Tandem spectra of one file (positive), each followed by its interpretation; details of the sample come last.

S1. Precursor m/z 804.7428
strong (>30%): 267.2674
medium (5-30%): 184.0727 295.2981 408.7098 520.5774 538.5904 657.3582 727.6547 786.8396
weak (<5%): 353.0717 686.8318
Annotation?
Best ion formula, uncertain: C51H98NO5+. RT = 71.2 min.
Fragment ions: 184.0727: C9H12O4+•; 267.2674: C18H35O+; 295.2981: C20H39O+; 520.5774: C36H74N+; 538.5904: C36H76NO+; 727.6547: C48H87O4+ (C3H11NO lost)

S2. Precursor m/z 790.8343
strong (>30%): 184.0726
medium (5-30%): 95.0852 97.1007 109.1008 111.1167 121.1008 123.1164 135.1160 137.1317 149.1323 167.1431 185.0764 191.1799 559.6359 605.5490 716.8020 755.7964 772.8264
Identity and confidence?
Neutral losses: H2O + NH3 to 755.7964. Small ions: 167.1431 C11H19O+, 149.1323 C11H17+, 137.1317 C10H17+, 135.1160 C10H15+, 123.1164 C9H15+, 121.1008 C9H13+, 111.1167 C8H15+, 109.1008 C8H13+, 97.1007 C7H13+, 95.0852 C7H11+. RT = 71.7 min

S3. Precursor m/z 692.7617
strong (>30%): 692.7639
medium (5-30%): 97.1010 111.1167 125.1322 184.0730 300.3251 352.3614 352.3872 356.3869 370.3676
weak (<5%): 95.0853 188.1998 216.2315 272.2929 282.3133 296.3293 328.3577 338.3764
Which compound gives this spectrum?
Reads as inorganic or metal-containing ion. A better scan would help confirm this. Confidence 0.78. RT = 71.4 min

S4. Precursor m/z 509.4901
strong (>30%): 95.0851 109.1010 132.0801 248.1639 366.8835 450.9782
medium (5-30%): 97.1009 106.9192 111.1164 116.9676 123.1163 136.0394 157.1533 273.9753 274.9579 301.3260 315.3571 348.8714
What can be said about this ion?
Small ions: 132.0801 C9H10N+, 123.1163 C9H15+, 111.1164 C8H15+, 109.1010 C8H13+, 97.1009 C7H13+, 95.0851 C7H11+. RT = 71.3 min

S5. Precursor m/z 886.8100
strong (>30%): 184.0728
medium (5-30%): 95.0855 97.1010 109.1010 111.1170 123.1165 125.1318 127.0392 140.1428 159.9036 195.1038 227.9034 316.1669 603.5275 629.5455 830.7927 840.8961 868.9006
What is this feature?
Small ions: 140.1428 C9H18N+, 127.0392 C6H7O3+, 125.1318 C9H17+, 123.1165 C9H15+, 111.1170 C8H15+, 109.1010 C8H13+, 97.1010 C7H13+, 95.0855 C7H11+. RT = 72.0 min

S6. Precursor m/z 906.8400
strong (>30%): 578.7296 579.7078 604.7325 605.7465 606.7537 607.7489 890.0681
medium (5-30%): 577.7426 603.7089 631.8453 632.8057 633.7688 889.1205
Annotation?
Best ion formula, uncertain: C57H112NO6+. A better scan would help confirm this. RT = 72.1 min

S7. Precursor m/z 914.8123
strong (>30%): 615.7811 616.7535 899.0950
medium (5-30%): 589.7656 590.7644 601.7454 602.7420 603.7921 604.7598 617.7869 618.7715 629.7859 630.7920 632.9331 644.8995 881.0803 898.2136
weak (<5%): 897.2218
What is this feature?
Best ion formula, uncertain: C58H108NO6+. RT = 71.3 min

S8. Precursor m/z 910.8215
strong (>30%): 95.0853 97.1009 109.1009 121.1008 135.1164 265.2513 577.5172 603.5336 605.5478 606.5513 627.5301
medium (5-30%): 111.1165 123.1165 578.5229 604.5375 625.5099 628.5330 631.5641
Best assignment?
Best ion formula, uncertain: C59H108NO5+. This ion alone may not settle the call. Confidence 0.51. RT = 72.1 min.
Fragment ions: 95.0853: C7H11+; 97.1009: C7H13+; 109.1009: C8H13+; 111.1165: C8H15+; 121.1008: C9H13+; 123.1165: C9H15+; 135.1164: C10H15+; 265.2513: C18H33O+; 577.5172: C37H69O4+; 603.5336: C39H71O4+; 604.5375: C39H72O4+•; 605.5478: C39H73O4+; 627.5301: C41H71O4+; 631.5641: C41H75O4+

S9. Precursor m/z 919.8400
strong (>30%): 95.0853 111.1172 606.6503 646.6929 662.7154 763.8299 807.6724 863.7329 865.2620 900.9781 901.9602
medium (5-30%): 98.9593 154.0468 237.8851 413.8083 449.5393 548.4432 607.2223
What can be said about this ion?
Small ions: 111.1172 C8H15+, 95.0853 C7H11+. RT = 72.1 min

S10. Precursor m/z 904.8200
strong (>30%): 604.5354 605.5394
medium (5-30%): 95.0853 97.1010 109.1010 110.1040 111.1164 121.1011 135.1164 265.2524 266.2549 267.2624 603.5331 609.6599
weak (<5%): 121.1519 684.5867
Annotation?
Small ions: 135.1164 C10H15+, 121.1011 C9H13+, 111.1164 C8H15+, 109.1010 C8H13+, 97.1010 C7H13+, 95.0853 C7H11+. RT = 71.4 min

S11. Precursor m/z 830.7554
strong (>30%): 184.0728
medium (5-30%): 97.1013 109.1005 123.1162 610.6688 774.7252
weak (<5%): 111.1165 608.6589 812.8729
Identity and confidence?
Small ions: 123.1162 C9H15+, 109.1005 C8H13+, 97.1013 C7H13+. RT = 71.1 min

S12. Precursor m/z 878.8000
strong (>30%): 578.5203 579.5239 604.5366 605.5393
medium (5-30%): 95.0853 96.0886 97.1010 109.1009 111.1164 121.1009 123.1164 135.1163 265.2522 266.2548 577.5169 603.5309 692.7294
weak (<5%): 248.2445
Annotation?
Best ion formula, uncertain: C55H106NO6+. What was isolated is the M+2 isotope of that ion. Confidence 0.52. RT = 71.3 min

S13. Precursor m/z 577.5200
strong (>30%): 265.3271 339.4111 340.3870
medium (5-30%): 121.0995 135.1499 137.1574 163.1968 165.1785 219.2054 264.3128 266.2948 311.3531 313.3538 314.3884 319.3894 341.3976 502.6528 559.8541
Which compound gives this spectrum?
The ion is C37H69O4+. A better scan would help confirm this. RT = 70.9 min

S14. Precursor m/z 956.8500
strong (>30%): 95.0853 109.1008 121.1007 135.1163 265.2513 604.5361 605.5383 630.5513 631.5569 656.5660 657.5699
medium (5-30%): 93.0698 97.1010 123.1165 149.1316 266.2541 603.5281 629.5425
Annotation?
Best ion formula, uncertain: C61H112NO6+. What was isolated is the M+2 isotope of that ion. Confidence 0.66. RT = 71.7 min

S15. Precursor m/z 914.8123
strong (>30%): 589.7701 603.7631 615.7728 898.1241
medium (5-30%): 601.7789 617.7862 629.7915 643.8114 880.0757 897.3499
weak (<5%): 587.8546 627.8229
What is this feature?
Best ion formula, uncertain: C58H108NO6+. RT = 71.3 min

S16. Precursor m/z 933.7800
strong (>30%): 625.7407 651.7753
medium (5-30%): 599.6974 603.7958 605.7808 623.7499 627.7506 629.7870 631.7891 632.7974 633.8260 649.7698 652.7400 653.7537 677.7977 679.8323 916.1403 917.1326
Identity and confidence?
Best ion formula, uncertain: C59H106NaO6+. This ion alone may not settle the call. RT = 71.8 min

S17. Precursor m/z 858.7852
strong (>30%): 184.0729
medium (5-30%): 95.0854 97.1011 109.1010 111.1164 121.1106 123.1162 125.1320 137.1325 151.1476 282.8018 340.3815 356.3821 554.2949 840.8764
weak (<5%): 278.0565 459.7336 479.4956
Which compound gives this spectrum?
Small ions: 151.1476 C11H19+, 137.1325 C10H17+, 125.1320 C9H17+, 123.1162 C9H15+, 111.1164 C8H15+, 109.1010 C8H13+, 97.1011 C7H13+, 95.0854 C7H11+. RT = 71.7 min

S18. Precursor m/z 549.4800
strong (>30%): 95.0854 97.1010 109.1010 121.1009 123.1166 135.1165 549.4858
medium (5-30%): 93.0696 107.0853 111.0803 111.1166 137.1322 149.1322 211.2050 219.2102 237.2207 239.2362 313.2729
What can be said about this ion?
Small ions: 149.1322 C11H17+, 137.1322 C10H17+, 135.1165 C10H15+, 123.1166 C9H15+, 121.1009 C9H13+, 111.1166 C8H15+, 109.1010 C8H13+, 107.0853 C8H11+, 97.1010 C7H13+, 95.0854 C7H11+, 93.0696 C7H9+. RT = 71.0 min

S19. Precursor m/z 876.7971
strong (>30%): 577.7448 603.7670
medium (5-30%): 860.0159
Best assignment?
Best ion formula, uncertain: C55H106NO6+. RT = 71.4 min

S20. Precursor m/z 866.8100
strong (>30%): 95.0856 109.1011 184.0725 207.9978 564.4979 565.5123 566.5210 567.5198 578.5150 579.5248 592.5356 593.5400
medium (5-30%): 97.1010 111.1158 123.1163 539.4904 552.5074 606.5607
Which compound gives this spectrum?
Small ions: 123.1163 C9H15+, 111.1158 C8H15+, 109.1011 C8H13+, 97.1010 C7H13+, 95.0856 C7H11+. RT = 71.9 min

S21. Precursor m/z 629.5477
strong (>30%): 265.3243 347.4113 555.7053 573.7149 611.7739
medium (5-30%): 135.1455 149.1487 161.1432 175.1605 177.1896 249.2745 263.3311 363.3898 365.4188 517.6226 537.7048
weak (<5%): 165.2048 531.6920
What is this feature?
The ion is C41H73O4+. A better scan would help confirm this. RT = 71.6 min

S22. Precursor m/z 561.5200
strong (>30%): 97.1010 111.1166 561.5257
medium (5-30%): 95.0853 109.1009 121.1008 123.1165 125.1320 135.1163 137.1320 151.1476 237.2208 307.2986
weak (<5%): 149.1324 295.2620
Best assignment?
Small ions: 151.1476 C11H19+, 137.1320 C10H17+, 135.1163 C10H15+, 125.1320 C9H17+, 123.1165 C9H15+, 121.1008 C9H13+, 111.1166 C8H15+, 109.1009 C8H13+, 97.1010 C7H13+, 95.0853 C7H11+. Candidate ion formulas, none certain: C37H69O3+ (score 0.46, explains 97%). RT = 72.0 min

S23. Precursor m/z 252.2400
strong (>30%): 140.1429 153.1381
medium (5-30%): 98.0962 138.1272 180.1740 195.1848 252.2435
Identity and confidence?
Likely formula C15H29N3 ([M+H]+, ion C15H30N3+). Confidence 0.76. RT = 71.3 min.
Fragment ions: 98.0962: C6H12N+ (C9H18N2 lost); 138.1272: C9H16N+ (C6H14N2 lost); 140.1429: C9H18N+ (C6H12N2 lost); 153.1381: C9H17N2+ (C6H13N lost); 180.1740: C12H22N+ (C3H8N2 lost); 195.1848: C12H23N2+ (C3H7N lost); 252.2435: C15H30N3+ precursor

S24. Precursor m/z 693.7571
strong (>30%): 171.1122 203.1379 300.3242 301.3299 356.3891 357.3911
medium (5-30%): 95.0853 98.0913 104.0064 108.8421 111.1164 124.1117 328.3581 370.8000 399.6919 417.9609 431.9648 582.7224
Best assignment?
Small ions: 124.1117 C8H14N+, 111.1164 C8H15+, 95.0853 C7H11+. RT = 71.2 min

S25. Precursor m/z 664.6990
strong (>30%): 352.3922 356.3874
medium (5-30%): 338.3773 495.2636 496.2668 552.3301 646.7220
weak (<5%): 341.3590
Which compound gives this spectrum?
Reads as inorganic or metal-containing ion. A better scan would help confirm this. Confidence 0.75. RT = 71.2 min

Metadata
Organism or sample type: Homo sapiens
Mass spectrometer: LTQ Orbitrap Velos
Study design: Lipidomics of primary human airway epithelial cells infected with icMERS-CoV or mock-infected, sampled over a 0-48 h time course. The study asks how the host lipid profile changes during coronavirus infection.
Material: primary human airway epithelial cells
Time: 12 h
Method: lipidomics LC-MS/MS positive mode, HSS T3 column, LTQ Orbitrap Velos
Treatment: icMERS-CoV infection
Dataset: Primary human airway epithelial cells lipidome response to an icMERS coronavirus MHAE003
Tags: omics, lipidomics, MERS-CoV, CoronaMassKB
